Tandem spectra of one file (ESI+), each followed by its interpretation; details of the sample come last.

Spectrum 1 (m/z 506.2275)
146.0576/103 = C7H9NNaO+;188.0686/100 = C9H11NNaO2+;202.0837/536 = C10H13NNaO2+;216.0635/196 = C10H11NNaO3+;217.0716/120 = C9H13O6+;313.1518/440 = C16H22N2NaO3+;325.1510/119 = C17H22N2NaO3+;337.1523/198 = C18H22N2NaO3+;372.2611/92;506.2262/999 = precursor
Ion C26H33N3NaO6+, likely [M+Na]+ of C26H33N3O6; structure open. Confidence 0.83. Eluted at 4.2 min.

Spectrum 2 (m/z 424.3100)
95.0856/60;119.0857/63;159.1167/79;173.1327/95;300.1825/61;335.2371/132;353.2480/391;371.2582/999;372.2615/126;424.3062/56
Small ions: 173.1327 C13H17+, 159.1167 C12H15+, 119.0857 C9H11+, 95.0856 C7H11+. Eluted at 4.2 min.

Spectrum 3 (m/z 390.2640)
55.0548/45 = C4H7+;95.0856/34 = C7H11+;101.0599/50 = C5H9O2+;159.1172/48 = C12H15+;272.2005/194 = C18H26NO+;290.2115/119 = C18H28NO2+;336.3266/41;353.2468/34;371.2578/37;390.2641/999 = precursor
Tentative composition C23H36NO4+. Confidence 0.59. Eluted at 4.2 min.

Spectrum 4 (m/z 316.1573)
69.0703/94 = C5H9+;81.0702/52 = C6H9+;100.0215/84 = C4H6NS+;146.0272/113 = C5H8NO2S+;158.0272/239 = C6H8NO2S+;184.1159/52 = C10H18NS+;210.1317/203 = C12H20NS+;256.1364/999 = C13H22NO2S+ (C2H4O2 lost);270.1513/257 = C14H24NO2S+ (CH2O2 lost);316.1586/416 = precursor
Tentative composition C15H26NO4S+. This scan alone may not settle the call. Confidence 0.75. Eluted at 4.2 min.

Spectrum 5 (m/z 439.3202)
59.0496/999 = C3H7O+;95.0857/174 = C7H11+;109.1012/133 = C8H13+;119.0855/137 = C9H11+;131.0703/711 = C6H11O3+;133.1014/173 = C10H13+;145.1015/138 = C11H13+;159.1171/151 = C12H15+;173.1326/159 = C13H17+;187.1482/169 = C14H19+
Ion formula C29H43O3+; adduct and structure open. This scan alone may not settle the call. Confidence 0.97. Eluted at 4.2 min.

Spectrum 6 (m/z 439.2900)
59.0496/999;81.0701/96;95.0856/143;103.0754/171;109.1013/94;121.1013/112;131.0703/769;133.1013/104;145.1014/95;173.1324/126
Tentative formulas, best first: C21H43O9+ (score 0.77, explains 97%). Top candidate: [M+H]+ of C21H42O9. Under C21H43O9+: fragments: 173.1324 C13H17+, 145.1014 C11H13+, 133.1013 C10H13+, 131.0703 C6H11O3+, 121.1013 C9H13+, 109.1013 C8H13+, 103.0754 C5H11O2+, 95.0856 C7H11+, 81.0701 C6H9+, 59.0496 C3H7O+. Eluted at 4.3 min.

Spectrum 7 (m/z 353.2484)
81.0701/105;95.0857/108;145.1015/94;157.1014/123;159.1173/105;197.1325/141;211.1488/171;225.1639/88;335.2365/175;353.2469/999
Small ions: 159.1173 C12H15+, 157.1014 C12H13+, 145.1015 C11H13+, 95.0857 C7H11+, 81.0701 C6H9+. Eluted at 4.3 min.

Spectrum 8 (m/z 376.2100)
81.0701/329 = C6H9+;93.0700/138 = C7H9+;95.0854/238 = C7H11+;133.1013/231 = C10H13+;134.0602/144 = C8H8NO+;159.1167/136 = C12H15+;312.1956/704 = C20H26NO2+ (CH2O2 + H2O lost);313.1790/228 = C20H25O3+ (CH5NO2 lost);330.2046/309;357.2712/999
Tentative composition C21H30NO5+. This scan alone may not settle the call. Confidence 0.57. Eluted at 4.3 min.

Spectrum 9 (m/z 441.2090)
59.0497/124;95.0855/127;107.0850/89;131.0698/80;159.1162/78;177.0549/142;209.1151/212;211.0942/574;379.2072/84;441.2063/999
Tentative formulas, best first: C20H34NaO9+ (score 0.10, explains 91%). Small ions: 159.1162 C12H15+, 107.0850 C8H11+, 95.0855 C7H11+, 59.0497 C3H7O+. Eluted at 4.3 min.

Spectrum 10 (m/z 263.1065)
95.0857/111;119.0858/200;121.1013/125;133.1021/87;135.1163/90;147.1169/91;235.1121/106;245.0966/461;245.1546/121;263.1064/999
Ion formula C18H15O2+; adduct and structure open. Eluted at 4.3 min.

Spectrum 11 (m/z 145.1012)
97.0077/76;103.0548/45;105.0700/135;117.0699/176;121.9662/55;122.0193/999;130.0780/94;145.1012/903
Ion formula C11H13+; adduct and structure open. Eluted at 4.3 min.

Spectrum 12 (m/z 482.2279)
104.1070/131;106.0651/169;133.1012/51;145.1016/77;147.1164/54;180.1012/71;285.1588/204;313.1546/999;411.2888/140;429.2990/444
Small ions: 147.1164 C11H15+, 145.1016 C11H13+, 133.1012 C10H13+, 106.0651 C7H8N+, 104.1070 C5H14NO+. Eluted at 4.3 min.

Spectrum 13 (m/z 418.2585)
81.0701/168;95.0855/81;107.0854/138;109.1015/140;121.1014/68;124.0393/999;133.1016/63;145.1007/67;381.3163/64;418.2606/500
Tentative formulas, best first: C24H36NO5+ (score 0.89, explains 92%). Under C24H36NO5+: fragments: 145.1007 C11H13+, 133.1016 C10H13+, 121.1014 C9H13+, 109.1015 C8H13+, 107.0854 C8H11+, 95.0855 C7H11+, 81.0701 C6H9+. Eluted at 4.3 min.

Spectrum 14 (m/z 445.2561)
75.0266/74;93.0698/71 = C7H9+;95.0856/83 = C7H11+;107.0861/130 = C8H11+;121.1013/145 = C9H13+;133.1012/70 = C10H13+;135.1173/78 = C10H15+;159.1169/80 = C12H15+;173.1334/122 = C13H17+;445.2569/999 = precursor
Tentative composition C24H38NaO6+. Confidence 0.55. Eluted at 4.4 min.

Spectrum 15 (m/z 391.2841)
81.0700/364 = C6H9+;95.0857/235 = C7H11+;107.0854/249 = C8H11+;135.1169/458 = C10H15+;145.1013/232 = C11H13+;147.1164/258 = C11H15+;245.1538/195 = C16H21O2+;309.2574/471 = C23H33+ (CH6O4 lost);337.2531/528 = C24H33O+ (3 H2O lost);355.2633/999 = C24H35O2+ (2 H2O lost)
Ion C24H39O4+, likely [M+H]+ of C24H38O4; structure open. Likely class: Steroids and steroid derivatives. Confidence 0.91. Eluted at 4.4 min.
Possible structures for C24H38O4 [M+H]+ (probability): Apocholic acid, CC(CCC(=O)O)C1CCC2=C3CCC4CC(O)CCC4(C)C3CC(O)C21C 30% | CC(CCC(=O)O)C1CCC2C3CCC4CCCCC4(C)C3C(=O)C(O)C12C 8% | 3beta-Hydroxy-11-oxo-5beta-cholan-24-oic Acid, CC(CCC(=O)O)C1CCC2C3CCC4CC(O)CCC4(C)C3C(=O)CC12C 6% | 3a,7k-chenodeoxy-cholic-acid, CC(CCC(=O)O)C1CCC2C3C(=O)CC4CC(O)CCC4(C)C3CCC12C 4% | something else 52%

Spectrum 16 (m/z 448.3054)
67.0546/8 = C5H7+;95.0856/18 = C7H11+;145.1015/10 = C11H13+;159.1169/9 = C12H15+;173.1327/8 = C13H17+;253.1953/16 = C19H25+;271.2058/27 = C19H27O+;272.2094/10;289.2149/39;448.3071/999 = precursor
Ion formula C26H42NO5+; adduct and structure open. Confidence 0.98. Eluted at 4.4 min.

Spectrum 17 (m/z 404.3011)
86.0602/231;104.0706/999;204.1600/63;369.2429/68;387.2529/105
Tentative formulas, best first: C21H42NO6+ (score 0.69, explains 74%). Small ions: 104.0706 C4H10NO2+, 86.0602 C4H8NO+. Eluted at 4.4 min.

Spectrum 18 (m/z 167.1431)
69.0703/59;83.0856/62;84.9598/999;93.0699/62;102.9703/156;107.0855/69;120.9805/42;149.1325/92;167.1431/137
Ion formula C11H19O+; adduct and structure open. Much of the strong signal is not assigned to this ion. Eluted at 4.4 min.

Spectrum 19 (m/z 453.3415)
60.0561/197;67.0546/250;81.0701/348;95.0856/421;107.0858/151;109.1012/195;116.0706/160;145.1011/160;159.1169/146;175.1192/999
Small ions: 159.1169 C12H15+, 145.1011 C11H13+, 116.0706 C5H10NO2+, 109.1012 C8H13+, 107.0858 C8H11+, 95.0856 C7H11+, 81.0701 C6H9+, 67.0546 C5H7+. Eluted at 4.4 min.

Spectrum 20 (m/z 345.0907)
228.0479/999 = C13H10NOS+;256.0433/61 = C14H10NO2S+ (C3H7NO2 lost);274.0533/156 = C14H12NO3S+ (C3H5NO lost);345.0908/123 = precursor
Ion C17H17N2O4S+, likely [M+H]+ of C17H16N2O4S; structure open. This scan alone may not settle the call. Confidence 0.74. Eluted at 4.4 min.

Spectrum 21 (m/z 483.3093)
95.0856/245 = C7H11+;119.0854/273 = C9H11+;145.1009/405 = C11H13+;159.1174/331 = C12H15+;185.1326/550 = C14H17+;187.1483/228 = C14H19+;199.1477/235 = C15H19+;429.2993/999 = C27H41O4+ (C3H2O lost);430.3029/477;483.3034/231
Tentative composition C30H43O5+. Another ion of the same compound would help confirm this. Confidence 0.76. Eluted at 4.4 min.

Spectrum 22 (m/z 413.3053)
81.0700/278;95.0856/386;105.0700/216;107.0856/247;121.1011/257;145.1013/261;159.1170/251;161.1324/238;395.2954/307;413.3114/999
Mass differences fit H2O to 395.2954. Small ions: 161.1324 C12H17+, 159.1170 C12H15+, 145.1013 C11H13+, 121.1011 C9H13+, 107.0856 C8H11+, 105.0700 C8H9+, 95.0856 C7H11+, 81.0700 C6H9+. Eluted at 4.5 min.

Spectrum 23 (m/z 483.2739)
95.0855/330 = C7H11+;119.0855/327 = C9H11+;145.1008/459 = C11H13+;147.1172/305 = C11H15+;159.1171/349 = C12H15+;173.1327/379 = C13H17+;185.1320/610 = C14H17+;429.3001/999;430.3039/427;483.2674/401
Ion formula C29H39O6+; adduct and structure open. Confidence 0.91. Eluted at 4.5 min.

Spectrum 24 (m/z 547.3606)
103.0394/33 = C4H7O3+;121.1649/32;147.0444/35 = C9H7O2+;174.8560/31;281.9335/33;379.2477/40 = C22H35O5+;421.6528/34;529.3484/38 = C30H50NaO6+ (H2O lost);547.3623/999 = precursor
Tentative composition C30H52NaO7+. Confidence 0.62. Eluted at 4.5 min.

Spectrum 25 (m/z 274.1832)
69.0701/672 = C5H9+;81.0701/999 = C6H9+;95.0854/896 = C7H11+;105.0699/720 = C8H9+;119.0858/806 = C9H11+;133.1013/805 = C10H13+;150.0918/721 = C9H12NO+;161.1326/676 = C12H17+;169.1048/928 = C10H17S+;229.1259/817 = C12H21O2S+ (C2H7N lost)
Ion formula C14H28NO2S+; adduct and structure open. This scan alone may not settle the call. Confidence 0.90. Eluted at 4.5 min.

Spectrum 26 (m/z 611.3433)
108.0807/156 = C7H10N+;126.0916/53 = C7H12NO+;150.0914/377 = C9H12NO+;168.1019/999 = C9H14NO2+;275.1752/194 = C16H23N2O2+;293.1856/459 = C16H25N2O3+
Tentative composition C33H47N4O7+. Likely class: Tetrapyrroles and derivatives. Confidence 0.85. Eluted at 4.5 min.

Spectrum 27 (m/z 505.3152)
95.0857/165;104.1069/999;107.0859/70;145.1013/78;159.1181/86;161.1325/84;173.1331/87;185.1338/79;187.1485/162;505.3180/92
Tentative composition C29H45O7+. Another ion of the same compound would help confirm this. Much of the strong signal is not assigned to this ion. Eluted at 4.5 min.

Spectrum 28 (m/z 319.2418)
95.0856/83 = C7H11+;159.1169/139 = C12H15+;209.1324/162 = C16H17+;211.1474/77 = C16H19+;212.1465/101;223.1479/142 = C17H19+ (C7H12 lost);258.1521/273;259.1548/147;263.1794/133 = C20H23+ (C4H8 lost);319.2419/999 = precursor
Tentative composition C24H31+. This scan alone may not settle the call. Confidence 0.68. Eluted at 4.5 min.

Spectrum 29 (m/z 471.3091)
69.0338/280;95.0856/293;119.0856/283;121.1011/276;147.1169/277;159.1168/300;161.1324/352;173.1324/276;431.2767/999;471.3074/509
Tentative formulas, best first: C22H48O8P+ (score 0.18, explains 96%). Small ions: 173.1324 C13H17+, 161.1324 C12H17+, 159.1168 C12H15+, 147.1169 C11H15+, 121.1011 C9H13+, 119.0856 C9H11+, 95.0856 C7H11+, 69.0338 C4H5O+. Eluted at 4.5 min.

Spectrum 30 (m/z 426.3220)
81.0700/350 = C6H9+;95.0854/420 = C7H11+;121.1011/366 = C9H13+;145.1012/386 = C11H13+;147.1171/336 = C11H15+;159.1169/474 = C12H15+;161.1327/361 = C12H17+;173.1323/356 = C13H17+;187.1478/420 = C14H19+;355.2631/999 = C24H35O2+ (H9NO3 lost)
Likely Muricholic acid, CC(CCC(=O)O)C1CCC2C3C(O)C(O)C4CC(O)CCC4(C)C3CCC12C (C24H40O5, [M+NH4]+). Likely class: Steroids and steroid derivatives. Confidence 0.71. Eluted at 4.5 min.
Possible structures for C24H40O5 [M+NH4]+ (probability): Muricholic acid, CC(CCC(=O)O)C1CCC2C3C(O)C(O)C4CC(O)CCC4(C)C3CCC12C 71% | CC(CCC(=O)O)C1CCC2C3C(O)CC4CC(O)CCC4(C)C3C(O)CC12C 5% | something else 24%

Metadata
Species: Mus musculus
MS platform: Q Exactive
Sample metadata: sleep: sleep deprivation; method: C18 reverse phase, positive mode, Q Exactive; strain: C57BL/6N; time: surgery; material: stool; treatment: MV; extract: methanol-water (1:1); latitude and longitude as deposited: 42.06 N, 87.67 W
Title: ONR Primary - Stool
Accession: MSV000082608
